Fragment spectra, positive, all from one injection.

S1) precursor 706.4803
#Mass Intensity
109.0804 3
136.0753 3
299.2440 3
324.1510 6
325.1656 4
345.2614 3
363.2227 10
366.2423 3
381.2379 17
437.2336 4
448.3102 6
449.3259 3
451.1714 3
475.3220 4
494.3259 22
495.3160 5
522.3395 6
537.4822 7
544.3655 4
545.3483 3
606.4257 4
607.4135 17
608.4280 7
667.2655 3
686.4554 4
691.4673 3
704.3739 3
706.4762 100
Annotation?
C35H65N5NaO8+; most likely C35H65N5O8 as [M+Na]+. No structure assigned. Another ion of the same compound would help confirm this. Retention time: 1321 s.
Fragment ions: m/z 136.0753 C8H10NO+ | m/z 706.4762 C35H65N5NaO8+ precursor

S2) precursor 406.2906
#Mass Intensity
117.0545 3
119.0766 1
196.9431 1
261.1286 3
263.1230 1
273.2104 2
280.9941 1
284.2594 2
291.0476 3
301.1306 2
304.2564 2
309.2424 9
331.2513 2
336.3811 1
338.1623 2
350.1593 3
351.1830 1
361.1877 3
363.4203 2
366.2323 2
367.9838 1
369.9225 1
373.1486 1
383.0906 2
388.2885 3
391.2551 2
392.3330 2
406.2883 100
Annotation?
The ion is C22H41NNaO4+. Another ion of the same compound would help confirm this. Retention time: 1330 s.

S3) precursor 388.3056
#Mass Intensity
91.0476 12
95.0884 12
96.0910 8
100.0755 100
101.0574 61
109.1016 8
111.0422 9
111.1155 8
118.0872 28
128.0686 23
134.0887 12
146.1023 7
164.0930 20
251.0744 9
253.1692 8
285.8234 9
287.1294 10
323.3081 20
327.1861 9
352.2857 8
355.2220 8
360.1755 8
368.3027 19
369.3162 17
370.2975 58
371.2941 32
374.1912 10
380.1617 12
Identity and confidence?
Candidate ion formulas, none certain: C21H42NO5+ (score 0.83, explains 42%). The first would be C21H41NO5 as [M+H]+. Under C21H42NO5+: assigned ions: 370.2975 C21H40NO4+, 352.2857 C21H38NO3+, 128.0686 C6H10NO2+, 118.0872 C5H12NO2+, 111.1155 C8H15+, 111.0422 C6H7O2+, 109.1016 C8H13+, 101.0574 C5H9O2+, 100.0755 C5H10NO+. Retention time: 1338 s.

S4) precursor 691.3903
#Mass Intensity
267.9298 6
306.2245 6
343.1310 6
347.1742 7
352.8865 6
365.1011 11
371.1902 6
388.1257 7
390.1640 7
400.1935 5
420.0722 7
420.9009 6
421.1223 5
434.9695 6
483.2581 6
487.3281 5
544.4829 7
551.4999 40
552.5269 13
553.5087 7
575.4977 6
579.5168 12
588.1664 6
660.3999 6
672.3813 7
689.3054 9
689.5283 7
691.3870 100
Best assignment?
Tentative composition C32H60NaO14+. Another ion of the same compound would help confirm this. Retention time: 1345 s.

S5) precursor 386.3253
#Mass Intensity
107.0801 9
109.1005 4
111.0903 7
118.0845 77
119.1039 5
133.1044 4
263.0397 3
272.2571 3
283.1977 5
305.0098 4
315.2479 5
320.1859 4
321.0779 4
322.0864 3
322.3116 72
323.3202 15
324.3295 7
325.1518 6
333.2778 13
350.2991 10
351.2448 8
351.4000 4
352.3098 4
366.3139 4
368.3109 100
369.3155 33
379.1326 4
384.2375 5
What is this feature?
Tentative composition C22H44NO4+. Retention time: 1367 s.
Fragment ions: m/z 118.0845 C5H12NO2+ | m/z 315.2479 C18H35O4+ | m/z 322.3116 C21H40NO+ | m/z 333.2778 C22H37O2+ | m/z 368.3109 C22H42NO3+

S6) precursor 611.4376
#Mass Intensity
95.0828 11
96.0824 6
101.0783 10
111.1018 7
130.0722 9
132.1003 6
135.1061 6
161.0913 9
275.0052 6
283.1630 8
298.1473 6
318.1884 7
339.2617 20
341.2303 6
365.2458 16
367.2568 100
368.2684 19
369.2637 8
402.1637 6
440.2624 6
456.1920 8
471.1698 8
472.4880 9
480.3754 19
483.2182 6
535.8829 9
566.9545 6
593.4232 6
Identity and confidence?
Candidate ion formulas, none certain: C32H59N4O7+ (score 0.15, explains 67%). Retention time: 1367 s.

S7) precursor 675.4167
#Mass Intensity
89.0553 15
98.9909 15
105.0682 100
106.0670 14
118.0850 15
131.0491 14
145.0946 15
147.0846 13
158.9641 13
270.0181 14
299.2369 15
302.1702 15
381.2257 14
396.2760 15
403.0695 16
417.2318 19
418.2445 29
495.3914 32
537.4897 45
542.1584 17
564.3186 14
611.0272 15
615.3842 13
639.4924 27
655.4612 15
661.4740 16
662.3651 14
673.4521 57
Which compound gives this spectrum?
By mass alone: 145.0946 C6H13N2O2+, 118.0850 C5H12NO2+. Retention time: 1369 s.

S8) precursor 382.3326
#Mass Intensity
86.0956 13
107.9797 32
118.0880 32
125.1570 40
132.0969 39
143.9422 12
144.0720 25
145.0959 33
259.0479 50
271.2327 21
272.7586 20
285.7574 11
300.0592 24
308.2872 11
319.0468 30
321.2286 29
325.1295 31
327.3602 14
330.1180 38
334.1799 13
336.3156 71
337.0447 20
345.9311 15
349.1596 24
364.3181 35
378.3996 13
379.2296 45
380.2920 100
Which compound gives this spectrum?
Precursor loses H2O to 364.3181. By mass alone: 86.0956 C5H12N+. Retention time: 1428 s.

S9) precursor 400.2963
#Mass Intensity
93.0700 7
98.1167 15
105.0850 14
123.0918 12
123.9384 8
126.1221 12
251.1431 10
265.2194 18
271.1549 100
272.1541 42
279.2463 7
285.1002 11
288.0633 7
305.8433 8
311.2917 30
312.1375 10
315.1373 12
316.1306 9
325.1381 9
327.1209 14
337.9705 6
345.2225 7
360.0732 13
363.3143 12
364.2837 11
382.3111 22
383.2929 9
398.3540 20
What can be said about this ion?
By mass alone: 123.0918 C7H11N2+, 93.0700 C7H9+. Retention time: 1445 s.

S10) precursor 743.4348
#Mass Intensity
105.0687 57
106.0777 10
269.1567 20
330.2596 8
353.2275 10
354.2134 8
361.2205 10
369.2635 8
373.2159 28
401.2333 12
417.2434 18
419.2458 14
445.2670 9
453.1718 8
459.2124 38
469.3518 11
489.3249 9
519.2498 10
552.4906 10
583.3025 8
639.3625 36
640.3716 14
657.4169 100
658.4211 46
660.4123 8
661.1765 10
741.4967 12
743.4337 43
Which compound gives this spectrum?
Candidate ion formulas, none certain: C40H64NaO11+ (score 0.11, explains 93%). Retention time: 1445 s.

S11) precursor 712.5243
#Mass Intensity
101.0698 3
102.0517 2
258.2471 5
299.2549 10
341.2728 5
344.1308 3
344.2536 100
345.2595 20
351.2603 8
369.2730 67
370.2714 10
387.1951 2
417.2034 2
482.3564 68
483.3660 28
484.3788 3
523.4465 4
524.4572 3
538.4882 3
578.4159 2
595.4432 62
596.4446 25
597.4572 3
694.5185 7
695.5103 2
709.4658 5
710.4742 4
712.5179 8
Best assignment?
C37H70N5O8+; most likely C37H69N5O8 as [M+H]+. No structure assigned. Class: Carboxylic acids and derivatives. Retention time: 1485 s.
Fragment ions: m/z 299.2549 C18H35O3+ | m/z 595.4432 C32H59N4O6+ | m/z 712.5179 C37H70N5O8+ precursor

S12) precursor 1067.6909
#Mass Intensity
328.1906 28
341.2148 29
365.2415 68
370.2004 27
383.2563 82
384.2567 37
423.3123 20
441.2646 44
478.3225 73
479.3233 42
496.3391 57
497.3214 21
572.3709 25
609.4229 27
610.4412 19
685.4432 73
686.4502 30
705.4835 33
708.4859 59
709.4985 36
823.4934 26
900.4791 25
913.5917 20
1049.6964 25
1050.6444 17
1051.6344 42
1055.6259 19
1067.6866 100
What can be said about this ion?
Tentative composition C53H95N8O14+. Another ion of the same compound would help confirm this. Retention time: 1516 s.

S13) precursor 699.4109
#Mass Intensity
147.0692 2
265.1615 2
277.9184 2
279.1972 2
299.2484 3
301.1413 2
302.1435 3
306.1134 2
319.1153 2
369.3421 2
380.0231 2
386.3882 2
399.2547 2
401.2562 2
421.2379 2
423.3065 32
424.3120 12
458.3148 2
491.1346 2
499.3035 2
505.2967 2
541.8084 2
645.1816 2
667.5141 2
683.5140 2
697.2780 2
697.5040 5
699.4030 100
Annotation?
Tentative composition C38H60NaO10+. This scan alone may not settle the call. Retention time: 1534 s.
Fragment ions: m/z 265.1615 C12H25O6+ | m/z 279.1972 C17H27O3+ | m/z 401.2562 C21H37O7+ | m/z 699.4030 C38H60NaO10+ precursor

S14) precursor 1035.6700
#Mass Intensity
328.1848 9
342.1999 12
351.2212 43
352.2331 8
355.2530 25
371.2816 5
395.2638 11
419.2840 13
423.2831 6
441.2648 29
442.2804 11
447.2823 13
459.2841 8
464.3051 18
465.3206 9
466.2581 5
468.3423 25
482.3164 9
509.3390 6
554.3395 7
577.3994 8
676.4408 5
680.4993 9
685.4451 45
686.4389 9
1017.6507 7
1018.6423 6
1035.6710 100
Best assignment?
Precursor loses NH3 to 1018.6423, H2O to 1017.6507. Retention time: 1575 s.

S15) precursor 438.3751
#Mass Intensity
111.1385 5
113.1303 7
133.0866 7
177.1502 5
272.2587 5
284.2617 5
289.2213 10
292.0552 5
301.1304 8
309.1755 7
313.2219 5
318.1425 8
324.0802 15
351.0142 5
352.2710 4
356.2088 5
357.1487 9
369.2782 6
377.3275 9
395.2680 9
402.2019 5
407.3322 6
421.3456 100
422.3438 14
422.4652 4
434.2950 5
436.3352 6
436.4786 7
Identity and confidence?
C23H52NO6+; most likely C23H48O6 as [M+NH4]+. No structure assigned. This scan alone may not settle the call. Retention time: 1641 s.
Chance of each structure for C23H48O6 [M+NH4]+: 2-[2-[2-[2-(2-tridecoxyethoxy)ethoxy]ethoxy]ethoxy]ethanol, CCCCCCCCCCCCCOCCOCCOCCOCCOCCO, p=0.30 | other, p=0.70
Fragment ions: m/z 113.1303 C8H17+ | m/z 352.2710 C17H38NO6+ | m/z 377.3275 C21H45O5+ | m/z 407.3322 C22H47O6+ | m/z 421.3456 C23H49O6+ | m/z 422.3438 C22H48NO6+

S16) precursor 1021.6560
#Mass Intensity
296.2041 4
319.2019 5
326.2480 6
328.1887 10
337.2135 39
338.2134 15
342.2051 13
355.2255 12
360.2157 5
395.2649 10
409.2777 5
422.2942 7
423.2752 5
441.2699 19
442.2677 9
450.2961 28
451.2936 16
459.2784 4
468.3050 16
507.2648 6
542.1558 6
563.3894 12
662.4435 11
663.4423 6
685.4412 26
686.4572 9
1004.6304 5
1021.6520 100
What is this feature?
Precursor loses NH3 to 1004.6304. Retention time: 1644 s.

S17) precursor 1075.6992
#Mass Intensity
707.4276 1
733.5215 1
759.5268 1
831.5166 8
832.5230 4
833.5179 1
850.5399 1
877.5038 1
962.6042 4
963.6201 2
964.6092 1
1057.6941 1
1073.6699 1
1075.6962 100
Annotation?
Tentative composition C53H96N8NaO13+. Another ion of the same compound would help confirm this. Retention time: 1652 s.
Fragment ions: m/z 1057.6941 C53H94N8NaO12+ | m/z 1075.6962 C53H96N8NaO13+ precursor

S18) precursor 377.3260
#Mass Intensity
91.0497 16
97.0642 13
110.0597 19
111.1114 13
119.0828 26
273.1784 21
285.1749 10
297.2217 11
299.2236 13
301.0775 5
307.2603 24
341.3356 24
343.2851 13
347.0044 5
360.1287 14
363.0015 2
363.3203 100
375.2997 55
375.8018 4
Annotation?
Tentative composition C21H45O5+. Another ion of the same compound would help confirm this. Some main peaks are unassigned, so the spectrum may be mixed. Retention time: 1655 s.

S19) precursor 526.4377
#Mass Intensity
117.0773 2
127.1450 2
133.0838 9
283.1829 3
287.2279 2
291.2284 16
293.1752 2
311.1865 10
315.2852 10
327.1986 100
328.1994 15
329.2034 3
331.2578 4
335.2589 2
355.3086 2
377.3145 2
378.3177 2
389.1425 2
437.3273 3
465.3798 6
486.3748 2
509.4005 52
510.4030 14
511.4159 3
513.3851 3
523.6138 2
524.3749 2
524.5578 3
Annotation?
C27H60NO8+; most likely C27H56O8 as [M+NH4]+. No structure assigned. This scan alone may not settle the call. Retention time: 1698 s.
Chance of each structure for C27H56O8 [M+NH4]+: CCCCCCCCCCCC(C)OCCOCCOCCOCCOCCOCCOCCO (in silico), p=0.07 | CCCCCCCC(CCCCC)OCCOCCOCCOCCOCCOCCOCCO, p=0.03 | other, p=0.90
Fragment ions: m/z 327.1986 C14H31O8+ | m/z 465.3798 C25H53O7+ | m/z 509.4005 C27H57O8+

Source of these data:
Sample origin: Bacillus
MS platform: micrOTOF-Q II
Run details: extract: ethyl acetate; medium: A1 liquid medium; material: bacterial culture extract; setting: marine, Antarctica; insecticidal activity class: C; method: C18 reverse phase, ESI positive, micrOTOF-Q II
Data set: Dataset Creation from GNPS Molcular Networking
Keywords: Marine, Bacteria
